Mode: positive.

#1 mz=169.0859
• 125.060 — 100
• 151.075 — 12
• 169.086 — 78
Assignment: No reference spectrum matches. No formula scored well. Observed at 1.3 min.

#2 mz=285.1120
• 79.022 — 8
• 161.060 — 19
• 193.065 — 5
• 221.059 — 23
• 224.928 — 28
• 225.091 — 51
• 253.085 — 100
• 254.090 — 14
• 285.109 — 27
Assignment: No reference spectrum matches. No formula scored well. Observed at 1.4 min.

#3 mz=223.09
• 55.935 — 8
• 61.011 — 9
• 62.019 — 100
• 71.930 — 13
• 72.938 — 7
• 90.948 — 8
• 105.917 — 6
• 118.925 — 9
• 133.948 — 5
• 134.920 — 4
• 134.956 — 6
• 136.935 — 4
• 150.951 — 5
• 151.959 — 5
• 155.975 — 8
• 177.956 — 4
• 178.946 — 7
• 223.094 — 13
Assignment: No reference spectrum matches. No formula scored well. Observed at 1.5 min.

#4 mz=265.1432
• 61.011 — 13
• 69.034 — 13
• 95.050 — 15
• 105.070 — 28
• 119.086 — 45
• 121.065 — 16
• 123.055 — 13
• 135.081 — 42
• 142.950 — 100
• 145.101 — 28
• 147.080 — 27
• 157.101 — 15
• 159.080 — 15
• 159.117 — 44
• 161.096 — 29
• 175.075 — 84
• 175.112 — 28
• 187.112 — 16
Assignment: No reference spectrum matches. No formula scored well. Small ions: 159.117 C12H15+, 145.101 C11H13+, 119.086 C9H11+. Observed at 1.7 min.

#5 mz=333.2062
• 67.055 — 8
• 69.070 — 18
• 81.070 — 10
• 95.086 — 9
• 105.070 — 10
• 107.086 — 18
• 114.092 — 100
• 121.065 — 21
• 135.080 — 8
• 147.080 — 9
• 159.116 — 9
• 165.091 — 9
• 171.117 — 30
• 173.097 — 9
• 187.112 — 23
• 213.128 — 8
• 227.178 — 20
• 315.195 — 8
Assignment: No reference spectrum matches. No formula scored well. Small ions: 171.117 C13H15+, 121.065 C8H9O+, 114.092 C6H12NO+. Observed at 2.3 min.

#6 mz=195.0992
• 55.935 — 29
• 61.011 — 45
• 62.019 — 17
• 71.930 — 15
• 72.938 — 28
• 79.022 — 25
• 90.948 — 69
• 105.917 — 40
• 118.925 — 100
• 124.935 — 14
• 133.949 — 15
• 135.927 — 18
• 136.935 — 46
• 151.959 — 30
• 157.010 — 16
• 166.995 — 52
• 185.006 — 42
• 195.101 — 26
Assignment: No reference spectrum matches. No formula scored well. Observed at 2.5 min.

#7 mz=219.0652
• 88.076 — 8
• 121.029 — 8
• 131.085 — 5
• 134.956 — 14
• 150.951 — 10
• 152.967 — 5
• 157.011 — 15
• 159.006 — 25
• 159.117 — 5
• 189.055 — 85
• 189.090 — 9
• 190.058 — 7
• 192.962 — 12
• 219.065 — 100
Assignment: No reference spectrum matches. No formula scored well. Small ions: 131.085 C10H11+, 88.076 C4H10NO+. Observed at 2.6 min.

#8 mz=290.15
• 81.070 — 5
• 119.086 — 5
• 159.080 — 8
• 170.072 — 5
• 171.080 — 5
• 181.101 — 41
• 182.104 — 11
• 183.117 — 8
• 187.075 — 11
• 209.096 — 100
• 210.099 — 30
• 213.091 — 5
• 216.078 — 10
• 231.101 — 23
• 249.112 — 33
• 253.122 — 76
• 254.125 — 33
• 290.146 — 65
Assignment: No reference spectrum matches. No formula scored well. Small ions: 81.070 C6H9+. Observed at 2.8 min.

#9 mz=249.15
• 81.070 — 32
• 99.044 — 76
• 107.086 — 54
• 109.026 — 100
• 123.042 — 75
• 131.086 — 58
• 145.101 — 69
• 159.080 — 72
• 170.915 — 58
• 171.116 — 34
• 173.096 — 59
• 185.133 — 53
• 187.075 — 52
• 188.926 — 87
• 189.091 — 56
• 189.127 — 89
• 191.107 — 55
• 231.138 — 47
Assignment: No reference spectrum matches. No formula scored well. Small ions: 145.101 C11H13+, 131.086 C10H11+, 99.044 C5H7O2+. Observed at 2.9 min.

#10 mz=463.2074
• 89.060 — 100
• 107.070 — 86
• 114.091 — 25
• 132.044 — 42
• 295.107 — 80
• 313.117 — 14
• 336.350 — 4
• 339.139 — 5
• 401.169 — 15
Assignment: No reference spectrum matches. No formula scored well. Small ions: 114.091 C6H12NO+, 107.070 C4H11O3+, 89.060 C4H9O2+. Commonly read as 89.060 (polyethylene glycol unit), though other structures fit. Observed at 3.1 min.

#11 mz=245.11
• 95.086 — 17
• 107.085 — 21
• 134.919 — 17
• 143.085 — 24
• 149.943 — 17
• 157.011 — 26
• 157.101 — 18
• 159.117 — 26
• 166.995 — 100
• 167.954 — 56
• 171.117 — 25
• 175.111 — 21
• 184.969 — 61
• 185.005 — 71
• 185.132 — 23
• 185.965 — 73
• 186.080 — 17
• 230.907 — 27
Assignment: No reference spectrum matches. No formula scored well. Small ions: 171.117 C13H15+, 159.117 C12H15+, 143.085 C11H11+. Observed at 3.3 min.

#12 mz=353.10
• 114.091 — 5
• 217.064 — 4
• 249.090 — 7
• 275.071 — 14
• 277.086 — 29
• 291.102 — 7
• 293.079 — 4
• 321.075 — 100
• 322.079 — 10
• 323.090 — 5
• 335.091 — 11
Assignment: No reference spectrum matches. No formula scored well. Observed at 3.4 min.

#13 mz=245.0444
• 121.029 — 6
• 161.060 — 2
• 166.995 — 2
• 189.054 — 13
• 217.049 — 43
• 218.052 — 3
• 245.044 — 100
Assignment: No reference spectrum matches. No formula scored well. Observed at 3.4 min.

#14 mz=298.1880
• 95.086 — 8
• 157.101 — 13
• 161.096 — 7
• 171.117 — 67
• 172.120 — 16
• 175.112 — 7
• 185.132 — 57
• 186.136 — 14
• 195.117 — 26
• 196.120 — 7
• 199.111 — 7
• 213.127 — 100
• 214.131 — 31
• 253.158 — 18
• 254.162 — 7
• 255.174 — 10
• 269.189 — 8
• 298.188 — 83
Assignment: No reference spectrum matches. No formula scored well. Small ions: 171.117 C13H15+, 157.101 C12H13+, 95.086 C7H11+. Observed at 3.6 min.

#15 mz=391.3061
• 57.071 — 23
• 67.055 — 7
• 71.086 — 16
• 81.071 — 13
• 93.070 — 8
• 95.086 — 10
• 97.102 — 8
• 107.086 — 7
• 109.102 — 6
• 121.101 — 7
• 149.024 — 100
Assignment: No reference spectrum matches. No formula scored well. Small ions: 81.071 C6H9+, 71.086 C5H11+, 57.071 C4H9+. Observed at 3.9 min.

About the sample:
Source: Euphorbiaceae
MS platform: Q-Exactive Plus
Study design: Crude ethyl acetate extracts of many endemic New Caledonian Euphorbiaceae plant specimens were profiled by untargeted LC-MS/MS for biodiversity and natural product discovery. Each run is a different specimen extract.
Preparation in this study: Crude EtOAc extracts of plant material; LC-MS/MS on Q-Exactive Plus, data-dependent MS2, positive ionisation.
Extract: ethyl acetate
Material: plant crude extract
Method: Q-Exactive Plus, ddMS2, positive mode
Setting: New Caledonia
Study: New Caledonian Euphorbiaceae part2
Accession: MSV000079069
